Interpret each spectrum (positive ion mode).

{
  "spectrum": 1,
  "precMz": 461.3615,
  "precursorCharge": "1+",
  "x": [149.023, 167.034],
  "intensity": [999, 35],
  "ann": ["C8H5O3+", ""]
}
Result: Ion C29H49O4+, likely [M+H]+ of C29H48O4; structure open. Estimated probability 0.98. Observed at 20.5 min.
Candidates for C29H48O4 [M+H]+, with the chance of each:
- 1-O-decyl 2-O-undecyl benzene-1,2-dicarboxylate, CCCCCCCCCCCOC(=O)c1ccccc1C(=O)OCCCCCCCCCC, p=0.23
- 2-henicosoxycarbonylbenzoic acid, CCCCCCCCCCCCCCCCCCCCCOC(=O)c1ccccc1C(=O)O, p=0.11
- other, p=0.66

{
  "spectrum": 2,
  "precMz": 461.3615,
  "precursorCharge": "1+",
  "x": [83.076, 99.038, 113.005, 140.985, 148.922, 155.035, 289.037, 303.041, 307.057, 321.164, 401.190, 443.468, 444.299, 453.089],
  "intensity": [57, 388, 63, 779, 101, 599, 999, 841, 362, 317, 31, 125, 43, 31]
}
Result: The ion is C29H49O4+. A better scan would help confirm this. Much of the strong signal is not assigned to this ion. Observed at 20.5 min.

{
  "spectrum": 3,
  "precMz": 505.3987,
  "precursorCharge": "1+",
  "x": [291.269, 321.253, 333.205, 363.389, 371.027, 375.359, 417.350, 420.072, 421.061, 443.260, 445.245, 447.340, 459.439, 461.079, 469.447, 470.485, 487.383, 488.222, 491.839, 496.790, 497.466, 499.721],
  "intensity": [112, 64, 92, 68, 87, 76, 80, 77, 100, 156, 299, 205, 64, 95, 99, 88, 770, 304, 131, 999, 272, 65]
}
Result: Tentative composition C30H53N2O4+. Much of the strong signal is not assigned to this ion. Observed at 20.6 min.

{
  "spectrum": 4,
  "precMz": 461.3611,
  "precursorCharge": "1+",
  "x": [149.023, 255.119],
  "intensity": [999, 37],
  "ann": ["C8H5O3+", ""]
}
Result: Ion C29H49O4+, likely [M+H]+ of C29H48O4; structure open. Estimated probability 0.98. Observed at 20.7 min.
Candidates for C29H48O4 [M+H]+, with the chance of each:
- 1-O-decyl 2-O-undecyl benzene-1,2-dicarboxylate, CCCCCCCCCCCOC(=O)c1ccccc1C(=O)OCCCCCCCCCC, p=0.23
- 2-henicosoxycarbonylbenzoic acid, CCCCCCCCCCCCCCCCCCCCCOC(=O)c1ccccc1C(=O)O, p=0.11
- other, p=0.66

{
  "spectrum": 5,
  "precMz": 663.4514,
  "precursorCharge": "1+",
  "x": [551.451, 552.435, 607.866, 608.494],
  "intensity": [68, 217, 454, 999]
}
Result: The ion is C42H64O4P+. A better scan would help confirm this. Much of the strong signal is not assigned to this ion. Observed at 20.8 min.

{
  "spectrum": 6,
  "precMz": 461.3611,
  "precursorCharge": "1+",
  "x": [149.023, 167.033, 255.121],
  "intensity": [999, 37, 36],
  "ann": ["C8H5O3+", "", ""]
}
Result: Ion C29H49O4+, likely [M+H]+ of C29H48O4; structure open. Likely class: Benzene and substituted derivatives. Estimated probability 0.98. Observed at 20.8 min.
Candidates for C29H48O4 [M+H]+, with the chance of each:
- 1-O-decyl 2-O-undecyl benzene-1,2-dicarboxylate, CCCCCCCCCCCOC(=O)c1ccccc1C(=O)OCCCCCCCCCC, p=0.23
- 2-henicosoxycarbonylbenzoic acid, CCCCCCCCCCCCCCCCCCCCCOC(=O)c1ccccc1C(=O)O, p=0.11
- other, p=0.66

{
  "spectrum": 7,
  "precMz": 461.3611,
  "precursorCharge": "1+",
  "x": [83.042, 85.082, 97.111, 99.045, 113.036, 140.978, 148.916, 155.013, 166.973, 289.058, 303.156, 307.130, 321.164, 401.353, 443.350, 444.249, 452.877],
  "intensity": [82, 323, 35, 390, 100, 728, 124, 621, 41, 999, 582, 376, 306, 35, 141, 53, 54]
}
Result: The ion is C29H49O4+. A better scan would help confirm this. Much of the strong signal is not assigned to this ion. Observed at 20.9 min.

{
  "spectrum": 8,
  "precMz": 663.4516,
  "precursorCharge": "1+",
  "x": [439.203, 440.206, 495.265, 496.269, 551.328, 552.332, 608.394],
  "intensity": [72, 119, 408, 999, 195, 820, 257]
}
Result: Likely Tris(2,4-di-tert-butylphenyl)phosphate, CC(C)(C)c1ccc(OP(=O)(Oc2ccc(C(C)(C)C)cc2C(C)(C)C)Oc2ccc(C(C)(C)C)cc2C(C)(C)C)c(C(C)(C)C)c1 (C42H63O4P, [M+H]+). Observed at 21.0 min.

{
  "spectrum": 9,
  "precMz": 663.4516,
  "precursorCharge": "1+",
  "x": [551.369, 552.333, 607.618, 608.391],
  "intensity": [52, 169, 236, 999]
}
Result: The ion is C42H64O4P+. A better scan would help confirm this. Much of the strong signal is not assigned to this ion. Observed at 21.0 min.

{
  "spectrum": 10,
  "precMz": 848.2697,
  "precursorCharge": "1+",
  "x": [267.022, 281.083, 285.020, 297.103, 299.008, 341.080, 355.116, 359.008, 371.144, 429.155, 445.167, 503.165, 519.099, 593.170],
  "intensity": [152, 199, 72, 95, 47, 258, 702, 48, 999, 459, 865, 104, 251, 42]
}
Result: Likely siloxane background ion. A better scan would help confirm this. Estimated probability 0.93. Observed at 21.0 min.

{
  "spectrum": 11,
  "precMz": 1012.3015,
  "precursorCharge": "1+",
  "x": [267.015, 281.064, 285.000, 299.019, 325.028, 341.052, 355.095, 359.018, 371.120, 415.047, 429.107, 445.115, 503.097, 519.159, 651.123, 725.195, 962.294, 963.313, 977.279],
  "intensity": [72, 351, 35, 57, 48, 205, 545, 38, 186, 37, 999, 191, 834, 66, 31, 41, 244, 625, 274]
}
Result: Likely siloxane background ion. A better scan would help confirm this. Estimated probability 0.93. Observed at 21.3 min.

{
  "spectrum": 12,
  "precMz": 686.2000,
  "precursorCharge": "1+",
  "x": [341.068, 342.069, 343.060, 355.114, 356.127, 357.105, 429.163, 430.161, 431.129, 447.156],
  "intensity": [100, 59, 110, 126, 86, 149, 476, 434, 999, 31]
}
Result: Likely siloxane background ion. A better scan would help confirm this. Estimated probability 0.93. Observed at 21.4 min.

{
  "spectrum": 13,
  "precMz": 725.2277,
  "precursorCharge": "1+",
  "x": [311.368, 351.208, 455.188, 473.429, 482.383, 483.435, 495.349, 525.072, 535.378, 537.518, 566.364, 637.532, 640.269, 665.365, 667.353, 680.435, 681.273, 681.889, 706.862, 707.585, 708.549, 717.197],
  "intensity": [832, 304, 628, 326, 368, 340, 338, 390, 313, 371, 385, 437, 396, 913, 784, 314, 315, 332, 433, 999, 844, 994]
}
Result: Tentative composition C33H41O18+. Much of the strong signal is not assigned to this ion. Observed at 21.5 min.

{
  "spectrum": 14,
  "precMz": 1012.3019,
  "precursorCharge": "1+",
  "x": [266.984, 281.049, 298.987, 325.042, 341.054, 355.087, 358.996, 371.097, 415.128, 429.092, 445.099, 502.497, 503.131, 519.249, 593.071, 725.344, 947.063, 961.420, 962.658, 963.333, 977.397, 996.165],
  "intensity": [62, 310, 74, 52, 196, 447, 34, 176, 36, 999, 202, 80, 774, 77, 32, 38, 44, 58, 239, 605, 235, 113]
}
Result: Likely siloxane background ion. A better scan would help confirm this. Estimated probability 0.93. Observed at 21.5 min.

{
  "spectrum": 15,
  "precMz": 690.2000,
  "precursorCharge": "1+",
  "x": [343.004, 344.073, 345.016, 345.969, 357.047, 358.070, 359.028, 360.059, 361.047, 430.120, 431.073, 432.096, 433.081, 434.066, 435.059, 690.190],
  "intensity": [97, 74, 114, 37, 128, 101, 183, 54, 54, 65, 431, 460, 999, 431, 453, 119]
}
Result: Candidate ion formulas, none certain: C25H41NO19P+ 0.10. Observed at 21.5 min.

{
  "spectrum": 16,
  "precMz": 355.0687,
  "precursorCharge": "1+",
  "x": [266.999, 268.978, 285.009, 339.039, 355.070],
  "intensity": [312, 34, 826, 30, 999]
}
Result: Likely siloxane background ion. Estimated probability 0.95. Observed at 21.5 min.

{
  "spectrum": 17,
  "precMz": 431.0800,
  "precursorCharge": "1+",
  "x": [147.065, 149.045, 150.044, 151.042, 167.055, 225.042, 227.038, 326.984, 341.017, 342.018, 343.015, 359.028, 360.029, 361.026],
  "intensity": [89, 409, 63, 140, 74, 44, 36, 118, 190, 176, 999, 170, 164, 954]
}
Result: Likely inorganic or metal-containing ion. A better scan would help confirm this. Estimated probability 0.78. Observed at 21.5 min.

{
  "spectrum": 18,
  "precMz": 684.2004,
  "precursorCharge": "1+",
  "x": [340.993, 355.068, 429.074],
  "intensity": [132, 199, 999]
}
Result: Likely siloxane background ion. A better scan would help confirm this. Estimated probability 0.93. Observed at 21.6 min.

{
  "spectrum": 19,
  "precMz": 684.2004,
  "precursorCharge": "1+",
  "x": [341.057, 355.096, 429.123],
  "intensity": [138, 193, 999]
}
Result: Likely siloxane background ion. A better scan would help confirm this. Estimated probability 0.93. Observed at 21.8 min.

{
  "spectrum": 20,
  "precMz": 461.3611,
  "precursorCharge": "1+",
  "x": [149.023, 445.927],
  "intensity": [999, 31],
  "ann": ["C8H5O3+", ""]
}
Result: Ion C29H49O4+, likely [M+H]+ of C29H48O4; structure open. Likely class: Benzene and substituted derivatives. Estimated probability 0.79. Observed at 21.8 min.
Candidates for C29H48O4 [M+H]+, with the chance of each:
- 1-O-decyl 2-O-undecyl benzene-1,2-dicarboxylate, CCCCCCCCCCCOC(=O)c1ccccc1C(=O)OCCCCCCCCCC, p=0.12
- 2-henicosoxycarbonylbenzoic acid, CCCCCCCCCCCCCCCCCCCCCOC(=O)c1ccccc1C(=O)O, p=0.06
- 2-O-heptan-2-yl 1-O-tetradecyl benzene-1,2-dicarboxylate, CCCCCCCCCCCCCCOC(=O)c1ccccc1C(=O)OC(C)CCCCC, p=0.03
- other, p=0.79

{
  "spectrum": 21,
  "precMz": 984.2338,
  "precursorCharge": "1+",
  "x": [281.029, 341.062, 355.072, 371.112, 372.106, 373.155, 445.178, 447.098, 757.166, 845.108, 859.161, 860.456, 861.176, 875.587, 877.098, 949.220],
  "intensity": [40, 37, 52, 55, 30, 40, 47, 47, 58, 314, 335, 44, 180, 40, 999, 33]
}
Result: Likely siloxane background ion. A better scan would help confirm this. Estimated probability 0.93. Observed at 21.9 min.

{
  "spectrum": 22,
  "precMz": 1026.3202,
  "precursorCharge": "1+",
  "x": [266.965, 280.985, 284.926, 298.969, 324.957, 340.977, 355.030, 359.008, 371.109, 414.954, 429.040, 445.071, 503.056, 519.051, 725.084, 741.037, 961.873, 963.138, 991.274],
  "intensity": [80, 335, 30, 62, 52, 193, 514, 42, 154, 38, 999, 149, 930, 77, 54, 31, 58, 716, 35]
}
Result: Likely siloxane background ion. A better scan would help confirm this. Estimated probability 0.93. Observed at 21.9 min.

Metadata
Acquired on: LTQ Velos ETD
Run type: blank
Method: LC-MS/MS lipidomics, positive mode
Data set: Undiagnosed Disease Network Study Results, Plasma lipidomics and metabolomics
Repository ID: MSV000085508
